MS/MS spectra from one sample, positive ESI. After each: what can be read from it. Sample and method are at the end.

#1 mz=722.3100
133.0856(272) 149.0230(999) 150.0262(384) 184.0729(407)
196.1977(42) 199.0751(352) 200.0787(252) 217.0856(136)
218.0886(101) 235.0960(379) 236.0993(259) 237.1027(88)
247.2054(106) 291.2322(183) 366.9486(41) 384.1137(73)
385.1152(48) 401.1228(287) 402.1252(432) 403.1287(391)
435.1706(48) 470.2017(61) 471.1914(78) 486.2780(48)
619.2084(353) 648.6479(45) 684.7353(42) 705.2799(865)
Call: Low-mass fragments fit 133.0856 C6H13O3+. Often a marker: 133.0856 (polyethylene glycol unit); isomers are possible. Formula candidates: C38H48N3O9S+ 0.17. Retention 18.1 min.

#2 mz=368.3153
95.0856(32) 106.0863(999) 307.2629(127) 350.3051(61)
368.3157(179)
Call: A weak lead: FA 18:2 amide of diethanolamine, C22H41NO3, [M+H]+. Retention 18.2 min.
Fragment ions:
368.3157: C22H42NO3+ (precursor)
350.3051: C22H40NO2+ loss of H2O
307.2629: C20H35O2+ loss of C2H7NO
106.0863: C4H12NO2+

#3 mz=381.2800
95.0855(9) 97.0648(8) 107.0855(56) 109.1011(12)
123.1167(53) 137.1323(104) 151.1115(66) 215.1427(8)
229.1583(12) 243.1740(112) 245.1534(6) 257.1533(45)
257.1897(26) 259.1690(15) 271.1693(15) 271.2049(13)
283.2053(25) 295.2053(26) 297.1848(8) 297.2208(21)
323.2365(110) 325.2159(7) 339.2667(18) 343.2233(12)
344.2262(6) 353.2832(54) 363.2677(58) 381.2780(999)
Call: Tentative composition C26H37O2+. Retention 18.4 min.
Possible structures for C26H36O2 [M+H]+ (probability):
CC1=CCC2C(C1)c1c(O)cc(C3CC4CCC3(C)C4(C)C)cc1OC2(C)C 0.10
something else 0.90
Fragment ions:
381.2780: C26H37O2+ (precursor)
363.2677: C26H35O+ loss of H2O
353.2832: C25H37O+ loss of CO
339.2667: C24H35O+ loss of C2H2O
325.2159: C22H29O2+ loss of C4H8
323.2365: C23H31O+ loss of C3H6O
297.2208: C21H29O+ loss of C5H8O
297.1848: C20H25O2+ loss of C6H12
295.2053: C21H27O+ loss of C5H10O
283.2053: C20H27O+ loss of C6H10O
271.2049: C19H27O+
271.1693: C18H23O2+
259.1690: C17H23O2+
257.1897: C18H25O+
257.1533: C17H21O2+
245.1534: C16H21O2+
243.1740: C17H23O+
229.1583: C16H21O+
215.1427: C15H19O+
151.1115: C10H15O+
137.1323: C10H17+
123.1167: C9H15+
109.1011: C8H13+
107.0855: C8H11+
97.0648: C6H9O+
95.0855: C7H11+

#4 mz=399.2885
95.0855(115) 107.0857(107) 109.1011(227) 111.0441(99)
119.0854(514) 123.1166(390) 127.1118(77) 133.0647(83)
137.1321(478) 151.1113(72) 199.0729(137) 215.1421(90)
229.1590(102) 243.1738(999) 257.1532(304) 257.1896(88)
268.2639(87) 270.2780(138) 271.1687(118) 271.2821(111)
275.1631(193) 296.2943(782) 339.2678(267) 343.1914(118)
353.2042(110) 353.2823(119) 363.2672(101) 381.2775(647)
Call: C26H39O3+; most likely C26H38O3 as [M+H]+. No structure assigned. Retention 18.4 min.
Fragment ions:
381.2775: C26H37O2+ loss of H2O
363.2672: C26H35O+ loss of 2 H2O
353.2823: C25H37O+ loss of CH2O2
339.2678: C24H35O+ loss of C2H4O2
275.1631: C17H23O3+
271.1687: C18H23O2+
257.1896: C18H25O+
257.1532: C17H21O2+
243.1738: C17H23O+
229.1590: C16H21O+
215.1421: C15H19O+
151.1113: C10H15O+
137.1321: C10H17+
133.0647: C9H9O+
127.1118: C8H15O+
123.1166: C9H15+
119.0854: C9H11+
111.0441: C6H7O2+
109.1011: C8H13+
107.0857: C8H11+
95.0855: C7H11+

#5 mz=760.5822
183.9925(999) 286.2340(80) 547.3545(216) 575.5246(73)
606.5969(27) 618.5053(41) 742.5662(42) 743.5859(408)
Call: Tentative composition C42H83NO8P+. A better scan would help confirm this. Retention 18.5 min.
Fragment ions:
183.9925: C7H5O4P+•

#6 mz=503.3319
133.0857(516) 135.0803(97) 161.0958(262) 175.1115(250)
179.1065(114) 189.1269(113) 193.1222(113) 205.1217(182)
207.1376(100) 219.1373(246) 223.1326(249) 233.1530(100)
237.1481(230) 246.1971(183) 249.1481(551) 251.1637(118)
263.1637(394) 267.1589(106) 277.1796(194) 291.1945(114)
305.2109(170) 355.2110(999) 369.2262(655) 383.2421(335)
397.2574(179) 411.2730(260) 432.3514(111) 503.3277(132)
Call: Tentative composition C28H48NaO6+. A better scan would help confirm this. Retention 18.6 min.
Fragment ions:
503.3277: C28H48NaO6+ (precursor)
383.2421: C21H35O6+
369.2262: C20H33O6+
355.2110: C19H31O6+
305.2109: C19H29O3+
291.1945: C18H27O3+
277.1796: C17H25O3+
267.1589: C15H23O4+
263.1637: C16H23O3+
251.1637: C15H23O3+
249.1481: C15H21O3+
246.1971: C17H26O+•
237.1481: C14H21O3+
233.1530: C15H21O2+
223.1326: C13H19O3+
219.1373: C14H19O2+
207.1376: C13H19O2+
205.1217: C13H17O2+
193.1222: C12H17O2+
189.1269: C13H17O+
179.1065: C11H15O2+
175.1115: C12H15O+
161.0958: C11H13O+
135.0803: C9H11O+

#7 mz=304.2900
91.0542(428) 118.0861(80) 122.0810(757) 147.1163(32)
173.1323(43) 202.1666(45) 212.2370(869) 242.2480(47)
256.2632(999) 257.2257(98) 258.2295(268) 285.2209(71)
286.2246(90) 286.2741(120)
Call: Low-mass fragments fit 91.0542 C7H7+. Often a marker: 91.0542 (benzyl or tropylium); isomers are possible. Retention 18.6 min.

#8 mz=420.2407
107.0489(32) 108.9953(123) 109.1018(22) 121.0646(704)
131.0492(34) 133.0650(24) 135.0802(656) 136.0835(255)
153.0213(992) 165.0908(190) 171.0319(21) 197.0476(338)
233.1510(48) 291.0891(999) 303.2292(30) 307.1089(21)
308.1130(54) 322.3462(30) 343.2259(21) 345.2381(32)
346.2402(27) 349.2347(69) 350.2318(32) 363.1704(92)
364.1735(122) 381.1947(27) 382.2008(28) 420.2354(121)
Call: Tentatively entsufon, CC(C)(C)CC(C)(C)c1ccc(OCCOCCOCCS(=O)(=O)O)cc1 or a related isomer (C20H34O6S, [M+NH4]+). Likely class: Benzene and substituted derivatives. Retention 18.7 min.
Possible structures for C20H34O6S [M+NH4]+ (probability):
entsufon, CC(C)(C)CC(C)(C)c1ccc(OCCOCCOCCS(=O)(=O)O)cc1 0.46
something else 0.54
Fragment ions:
291.0891: C12H19O6S+
197.0476: C6H13O5S+
165.0908: C10H13O2+
153.0213: C4H9O4S+
135.0802: C9H11O+
121.0646: C8H9O+
108.9953: C2H5O3S+

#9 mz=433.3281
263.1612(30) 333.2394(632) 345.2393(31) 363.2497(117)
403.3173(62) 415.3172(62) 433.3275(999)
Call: Formula candidates: C25H46NaO4+ 0.33; C22H45N2O6+ 0.11. Retention 18.8 min.

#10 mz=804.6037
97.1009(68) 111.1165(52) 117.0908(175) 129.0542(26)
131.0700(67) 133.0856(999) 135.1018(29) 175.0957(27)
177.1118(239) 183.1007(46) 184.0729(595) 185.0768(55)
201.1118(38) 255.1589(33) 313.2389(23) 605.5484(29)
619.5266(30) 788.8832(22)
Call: Low-mass fragments fit 133.0856 C6H13O3+, 131.0700 C6H11O3+, 117.0908 C6H13O2+, 111.1165 C8H15+, 97.1009 C7H13+. Often a marker: 133.0856 (polyethylene glycol unit); isomers are possible. Retention 18.8 min.

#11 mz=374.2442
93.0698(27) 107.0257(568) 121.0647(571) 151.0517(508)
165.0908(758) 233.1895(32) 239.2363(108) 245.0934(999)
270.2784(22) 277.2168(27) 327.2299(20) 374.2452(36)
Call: C20H37ClNO3+; most likely C20H33ClO3 as [M+NH4]+. No structure assigned. Retention 18.9 min.
Possible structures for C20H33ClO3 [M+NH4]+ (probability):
CC(C)(C)CC(C)(C)c1ccc(OCCOCCOCCCl)cc1 0.25
something else 0.75
Fragment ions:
374.2452: C20H37ClNO3+ (precursor)
245.0934: C12H18ClO3+
239.2363: C16H31O+
165.0908: C10H13O2+
151.0517: C6H12ClO2+
121.0647: C8H9O+
107.0257: C4H8ClO+

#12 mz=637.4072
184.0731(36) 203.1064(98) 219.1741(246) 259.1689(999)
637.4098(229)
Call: Formula candidates: C39H57O7+ 0.56; C32H62O10P+ 0.13. If right, neutral C39H56O7, [M+H]+. If C39H57O7+: peaks explained: 259.1689 C17H23O2+, 219.1741 C15H23O+, 203.1064 C13H15O2+. Retention 19.0 min.

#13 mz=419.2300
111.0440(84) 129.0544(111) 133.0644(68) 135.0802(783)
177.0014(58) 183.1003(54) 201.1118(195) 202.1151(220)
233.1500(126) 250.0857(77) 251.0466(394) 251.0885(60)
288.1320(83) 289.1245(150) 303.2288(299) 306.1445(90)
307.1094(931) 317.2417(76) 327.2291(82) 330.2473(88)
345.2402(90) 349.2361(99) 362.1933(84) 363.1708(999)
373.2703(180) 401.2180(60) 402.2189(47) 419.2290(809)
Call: Low-mass fragments fit 135.0802 C9H11O+, 129.0544 C6H9O3+, 111.0440 C6H7O2+. Retention 19.2 min.

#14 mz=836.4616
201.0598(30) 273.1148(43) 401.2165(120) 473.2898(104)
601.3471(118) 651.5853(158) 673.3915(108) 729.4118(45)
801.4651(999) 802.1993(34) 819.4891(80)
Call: Tentative composition C40H70NO17+. A better scan would help confirm this. Some main peaks are unassigned, so the spectrum may be mixed. Retention 19.3 min.

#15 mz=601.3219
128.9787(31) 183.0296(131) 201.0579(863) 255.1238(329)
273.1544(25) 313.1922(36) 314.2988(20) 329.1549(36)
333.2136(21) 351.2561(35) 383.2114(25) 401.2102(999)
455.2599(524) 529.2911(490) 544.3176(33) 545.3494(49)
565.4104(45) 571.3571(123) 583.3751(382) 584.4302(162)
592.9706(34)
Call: Composition C30H49O12+; not identified further. A better scan would help confirm this. Some main peaks are unassigned, so the spectrum may be mixed. Retention 19.3 min.

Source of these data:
Sample origin: Homo sapiens
Acquired on: LTQ Orbitrap Velos
Preparation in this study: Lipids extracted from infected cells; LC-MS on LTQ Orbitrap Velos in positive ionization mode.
Run details: dose: MOI 5; material: cells; strain: 2B4; treatment: icSARS-CoV infection; method: lipidomics, positive ionization, LTQ Orbitrap Velos; time: 48 h post-infection
Title: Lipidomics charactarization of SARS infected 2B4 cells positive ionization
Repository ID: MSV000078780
